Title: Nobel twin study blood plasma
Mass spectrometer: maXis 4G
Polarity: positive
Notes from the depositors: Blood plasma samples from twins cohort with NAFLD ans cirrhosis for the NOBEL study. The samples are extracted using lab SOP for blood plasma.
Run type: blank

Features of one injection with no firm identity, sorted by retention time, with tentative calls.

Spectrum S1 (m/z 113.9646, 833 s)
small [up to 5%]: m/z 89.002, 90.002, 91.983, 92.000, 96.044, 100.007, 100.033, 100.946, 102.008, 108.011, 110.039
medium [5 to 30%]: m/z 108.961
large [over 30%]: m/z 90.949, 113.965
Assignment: Probably not a sample metabolite as such: iron adduct ion, FeC2H4NO+. A better scan would help confirm this. Confidence 0.94.

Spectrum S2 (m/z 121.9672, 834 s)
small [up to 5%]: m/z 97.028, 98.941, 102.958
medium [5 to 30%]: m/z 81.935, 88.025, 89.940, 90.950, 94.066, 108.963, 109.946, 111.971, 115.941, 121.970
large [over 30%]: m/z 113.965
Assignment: Reads as inorganic or metal-containing ion. Confidence 0.80.

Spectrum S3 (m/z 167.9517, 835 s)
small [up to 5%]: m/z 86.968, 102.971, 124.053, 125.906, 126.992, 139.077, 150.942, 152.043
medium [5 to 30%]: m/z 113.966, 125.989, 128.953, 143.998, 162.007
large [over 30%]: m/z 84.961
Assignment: Reads as inorganic or metal-containing ion. Confidence 0.80.

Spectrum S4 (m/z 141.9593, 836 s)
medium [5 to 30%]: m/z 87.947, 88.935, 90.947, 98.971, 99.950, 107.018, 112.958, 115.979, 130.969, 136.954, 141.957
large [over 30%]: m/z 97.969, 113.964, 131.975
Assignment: Reads as inorganic or metal-containing ion. Confidence 0.80.

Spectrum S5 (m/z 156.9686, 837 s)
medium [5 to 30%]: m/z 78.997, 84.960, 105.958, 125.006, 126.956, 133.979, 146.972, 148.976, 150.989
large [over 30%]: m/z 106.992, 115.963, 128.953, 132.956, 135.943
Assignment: Reads as inorganic or metal-containing ion. Confidence 0.65.

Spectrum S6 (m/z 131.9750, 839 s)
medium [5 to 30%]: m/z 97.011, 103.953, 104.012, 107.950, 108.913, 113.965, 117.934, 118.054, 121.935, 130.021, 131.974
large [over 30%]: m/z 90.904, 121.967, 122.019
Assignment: Reads as inorganic or metal-containing ion. A better scan would help confirm this. Confidence 0.75.

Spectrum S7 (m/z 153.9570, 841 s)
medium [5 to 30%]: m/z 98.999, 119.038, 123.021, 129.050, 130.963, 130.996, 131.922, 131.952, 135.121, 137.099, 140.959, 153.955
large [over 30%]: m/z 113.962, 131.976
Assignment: Reads as inorganic or metal-containing ion. Confidence 0.65.

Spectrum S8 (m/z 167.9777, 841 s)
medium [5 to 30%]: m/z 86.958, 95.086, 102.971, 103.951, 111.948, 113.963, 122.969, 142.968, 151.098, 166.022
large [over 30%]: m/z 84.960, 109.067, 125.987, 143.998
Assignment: Reads as inorganic or metal-containing ion. Confidence 0.65.

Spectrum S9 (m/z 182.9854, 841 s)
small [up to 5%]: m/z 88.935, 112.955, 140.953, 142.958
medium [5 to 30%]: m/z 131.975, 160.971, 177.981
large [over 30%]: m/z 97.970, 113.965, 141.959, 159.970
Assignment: Reads as inorganic or metal-containing ion. Confidence 0.80.

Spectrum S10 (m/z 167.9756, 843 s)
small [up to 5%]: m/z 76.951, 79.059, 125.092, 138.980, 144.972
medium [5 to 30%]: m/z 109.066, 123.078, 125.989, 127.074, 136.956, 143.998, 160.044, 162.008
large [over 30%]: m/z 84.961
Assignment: Reads as inorganic or metal-containing ion. A better scan would help confirm this. Confidence 0.78.

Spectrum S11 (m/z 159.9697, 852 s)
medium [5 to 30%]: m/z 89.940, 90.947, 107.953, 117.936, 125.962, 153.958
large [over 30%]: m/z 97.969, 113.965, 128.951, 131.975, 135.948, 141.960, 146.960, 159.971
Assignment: Reads as inorganic or metal-containing ion. Confidence 0.80.

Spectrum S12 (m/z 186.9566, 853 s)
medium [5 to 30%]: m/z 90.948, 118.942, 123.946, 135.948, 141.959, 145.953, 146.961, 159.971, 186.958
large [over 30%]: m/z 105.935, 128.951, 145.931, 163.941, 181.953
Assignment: Reads as inorganic or metal-containing ion. Confidence 0.80.

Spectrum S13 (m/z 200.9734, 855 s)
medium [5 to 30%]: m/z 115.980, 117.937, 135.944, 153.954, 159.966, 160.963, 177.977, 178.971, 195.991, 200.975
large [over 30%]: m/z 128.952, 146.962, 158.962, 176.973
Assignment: Reads as inorganic or metal-containing ion. Confidence 0.80.

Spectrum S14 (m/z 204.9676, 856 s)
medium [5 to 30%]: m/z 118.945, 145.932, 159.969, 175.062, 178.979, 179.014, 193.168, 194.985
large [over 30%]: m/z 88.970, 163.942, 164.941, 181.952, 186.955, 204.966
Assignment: Reads as inorganic or metal-containing ion. Confidence 0.65.

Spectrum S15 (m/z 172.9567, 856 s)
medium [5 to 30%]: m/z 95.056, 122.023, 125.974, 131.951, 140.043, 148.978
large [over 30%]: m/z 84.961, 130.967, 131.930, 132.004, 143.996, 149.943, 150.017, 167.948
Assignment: Reads as inorganic or metal-containing ion. Confidence 0.65.

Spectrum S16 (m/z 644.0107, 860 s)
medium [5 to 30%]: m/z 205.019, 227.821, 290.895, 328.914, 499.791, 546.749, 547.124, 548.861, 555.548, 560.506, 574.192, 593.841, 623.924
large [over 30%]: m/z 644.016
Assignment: Reads as inorganic or metal-containing ion. Confidence 0.65.

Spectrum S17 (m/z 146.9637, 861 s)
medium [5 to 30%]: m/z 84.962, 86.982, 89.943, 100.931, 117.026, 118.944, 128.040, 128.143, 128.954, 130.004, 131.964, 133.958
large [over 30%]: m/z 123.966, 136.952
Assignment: Reads as inorganic or metal-containing ion. Confidence 0.65.

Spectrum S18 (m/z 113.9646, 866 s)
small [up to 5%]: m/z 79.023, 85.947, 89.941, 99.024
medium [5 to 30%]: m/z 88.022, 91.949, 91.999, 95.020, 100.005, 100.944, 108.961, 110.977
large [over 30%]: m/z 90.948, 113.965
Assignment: Reads as inorganic or metal-containing ion. Confidence 0.65.

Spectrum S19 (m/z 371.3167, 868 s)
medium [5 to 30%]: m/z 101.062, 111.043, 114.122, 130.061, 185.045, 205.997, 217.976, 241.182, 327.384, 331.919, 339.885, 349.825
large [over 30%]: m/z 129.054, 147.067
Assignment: Tentative composition C22H43O4+. Some main peaks are unassigned, so the spectrum may be mixed.

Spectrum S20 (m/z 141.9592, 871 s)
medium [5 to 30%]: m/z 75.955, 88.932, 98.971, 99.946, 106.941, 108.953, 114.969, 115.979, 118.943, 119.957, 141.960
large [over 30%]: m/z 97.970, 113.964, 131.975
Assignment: Reads as inorganic or metal-containing ion. Confidence 0.80.

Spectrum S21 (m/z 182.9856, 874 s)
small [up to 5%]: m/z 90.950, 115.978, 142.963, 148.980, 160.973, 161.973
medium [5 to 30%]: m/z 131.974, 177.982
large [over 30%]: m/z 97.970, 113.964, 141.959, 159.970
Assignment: Reads as inorganic or metal-containing ion. Confidence 0.80.

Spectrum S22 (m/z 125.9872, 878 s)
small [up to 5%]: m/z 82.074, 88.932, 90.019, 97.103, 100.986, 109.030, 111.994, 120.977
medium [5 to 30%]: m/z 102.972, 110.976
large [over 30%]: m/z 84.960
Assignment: Probably not a sample metabolite as such: calcium adduct ion, CaC3H4NO2+. Confidence 0.65.

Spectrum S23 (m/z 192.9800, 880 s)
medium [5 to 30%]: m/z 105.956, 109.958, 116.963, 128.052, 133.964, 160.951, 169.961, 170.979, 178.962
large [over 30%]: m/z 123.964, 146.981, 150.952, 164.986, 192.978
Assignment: Reads as inorganic or metal-containing ion. Confidence 0.65.

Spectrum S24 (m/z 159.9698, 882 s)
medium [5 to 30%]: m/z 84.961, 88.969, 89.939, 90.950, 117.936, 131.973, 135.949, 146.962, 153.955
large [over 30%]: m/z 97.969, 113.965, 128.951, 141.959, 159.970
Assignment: Reads as inorganic or metal-containing ion. Confidence 0.80.

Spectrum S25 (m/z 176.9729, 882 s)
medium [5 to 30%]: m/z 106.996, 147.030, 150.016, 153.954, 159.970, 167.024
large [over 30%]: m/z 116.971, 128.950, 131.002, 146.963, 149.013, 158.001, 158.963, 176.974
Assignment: Reads as inorganic or metal-containing ion. Confidence 0.65.

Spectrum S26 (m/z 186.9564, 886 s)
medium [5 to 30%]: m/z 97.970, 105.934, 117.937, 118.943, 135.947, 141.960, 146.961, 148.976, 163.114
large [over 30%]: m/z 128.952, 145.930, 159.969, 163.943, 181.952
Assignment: Reads as inorganic or metal-containing ion. Confidence 0.80.

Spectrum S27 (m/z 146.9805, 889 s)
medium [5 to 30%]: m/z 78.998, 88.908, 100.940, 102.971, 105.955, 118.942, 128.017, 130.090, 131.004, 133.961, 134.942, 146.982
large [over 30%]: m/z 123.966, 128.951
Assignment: Reads as inorganic or metal-containing ion. Confidence 0.80.

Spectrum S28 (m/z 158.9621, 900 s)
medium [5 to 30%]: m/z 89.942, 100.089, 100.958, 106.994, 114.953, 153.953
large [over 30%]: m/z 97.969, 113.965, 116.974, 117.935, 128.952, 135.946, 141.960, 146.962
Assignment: Reads as inorganic or metal-containing ion. Confidence 0.80.
